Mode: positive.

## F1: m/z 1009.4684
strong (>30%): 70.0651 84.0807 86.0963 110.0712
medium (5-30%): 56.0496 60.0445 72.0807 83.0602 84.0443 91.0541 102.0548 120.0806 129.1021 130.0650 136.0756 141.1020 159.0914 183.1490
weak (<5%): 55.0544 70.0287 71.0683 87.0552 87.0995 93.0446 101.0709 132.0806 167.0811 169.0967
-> Low-mass fragments fit 159.0914 C10H11N2+, 141.1020 C7H13N2O+, 136.0756 C8H10NO+, 130.0650 C9H8N+, 129.1021 C6H13N2O+, 120.0806 C8H10N+, 110.0712 C5H8N3+, 102.0548 C4H8NO2+, 91.0541 C7H7+, 86.0963 C5H12N+, 84.0807 C5H10N+, 84.0443 C4H6NO+, 83.0602 C4H7N2+, 72.0807 C4H10N+, 70.0651 C4H8N+, 60.0445 C2H6NO+, 56.0496 C3H6N+. Possible markers: 110.0712 (histidine immonium), 86.0963 (leucine or isoleucine immonium), 84.0807 (lysine or pipecolate immonium). No confident formula. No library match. It comes off at 4.8 min.

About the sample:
Organism or sample type: Mus musculus
MS platform: Q Exactive
Project: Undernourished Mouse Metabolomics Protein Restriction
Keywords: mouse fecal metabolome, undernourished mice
